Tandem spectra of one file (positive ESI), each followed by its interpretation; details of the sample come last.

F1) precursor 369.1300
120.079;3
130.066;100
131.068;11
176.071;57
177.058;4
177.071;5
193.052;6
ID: Ion C16H21N2O8+, likely [M+NH4]+ of C16H17NO8; structure open. (p = 0.77). RT 3.0 min.
Possible structures for C16H17NO8 [M+NH4]+ (probability): Indolylacetylglucuronide, O=C(Cc1c[nH]c2ccccc12)OC1OC(C(=O)O)C(O)C(O)C1O 0.13; O=C(O)Cc1cn(C2OC(C(=O)O)C(O)C(O)C2O)c2ccccc12 (in silico) 0.04; something else 0.83

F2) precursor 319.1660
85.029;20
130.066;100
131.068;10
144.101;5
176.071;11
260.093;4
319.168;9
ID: [M+H]+ of C17H22N2O4; best candidate, uncertain: C[N+](C)(C)CC(CC(=O)[O-])OC(=O)Cc1c[nH]c2ccccc12. Likely class: Indoles and derivatives. (p = 0.64). RT 3.0 min.
Possible structures for C17H22N2O4 [M+H]+ (probability): C[N+](C)(C)CC(CC(=O)[O-])OC(=O)Cc1c[nH]c2ccccc12 0.64; something else 0.36

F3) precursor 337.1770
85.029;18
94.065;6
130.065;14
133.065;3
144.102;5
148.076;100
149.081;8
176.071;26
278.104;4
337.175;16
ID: Best ion formula, uncertain: C17H25N2O5+. (p = 0.66). RT 3.0 min.
Possible structures for C17H24N2O5 [M+H]+ (probability): C[N+](C)(C)CC(CC(=O)[O-])OC(=O)CCC(=O)Nc1ccccc1 (in silico) 0.14; something else 0.86

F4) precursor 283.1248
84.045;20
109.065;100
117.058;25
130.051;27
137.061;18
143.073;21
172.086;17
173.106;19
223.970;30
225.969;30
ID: By mass alone: 109.065 C7H9O+, 84.045 C4H6NO+. RT 3.0 min.

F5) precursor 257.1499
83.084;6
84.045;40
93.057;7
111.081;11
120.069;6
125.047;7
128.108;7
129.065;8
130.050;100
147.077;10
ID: Ion C12H21N2O4+, likely [M+H]+ of C12H20N2O4; structure open. Likely class: Carboxylic acids and derivatives. (p = 0.71). RT 3.1 min.
Possible structures for C12H20N2O4 [M+H]+ (probability): N(2)-[(2E)-3-methylhex-2-enoyl]-glutamine, CCCC(C)=CC(=O)NC(CCC(N)=O)C(=O)O 0.17; 5-amino-2-(hept-2-enoylamino)-5-oxopentanoic acid, CCCCC=CC(=O)NC(CCC(N)=O)C(=O)O (in silico) 0.06; something else 0.77

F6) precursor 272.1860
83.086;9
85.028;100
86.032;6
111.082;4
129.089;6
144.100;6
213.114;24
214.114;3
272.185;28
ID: The ion is C14H26NO4+. Likely class: Fatty Acyls. A better scan would help confirm this. (p = 0.97). RT 3.1 min.

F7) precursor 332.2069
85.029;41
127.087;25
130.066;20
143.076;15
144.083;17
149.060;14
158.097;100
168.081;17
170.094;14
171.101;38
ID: Best ion formula, uncertain: C16H30NO6+. A better scan would help confirm this. (p = 0.89). RT 3.1 min.

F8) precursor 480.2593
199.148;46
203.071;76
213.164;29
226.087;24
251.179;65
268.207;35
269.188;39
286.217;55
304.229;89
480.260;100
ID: Ion C25H38NO8+, likely [M+H]+ of C25H37NO8; structure open. (p = 0.87). RT 3.2 min.

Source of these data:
Organism or sample type: Homo sapiens
MS platform: maXis
Material: urine
Clinical group: pregnant
Method: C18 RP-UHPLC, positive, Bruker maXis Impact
Treatment: after probiotic supplement
Dataset: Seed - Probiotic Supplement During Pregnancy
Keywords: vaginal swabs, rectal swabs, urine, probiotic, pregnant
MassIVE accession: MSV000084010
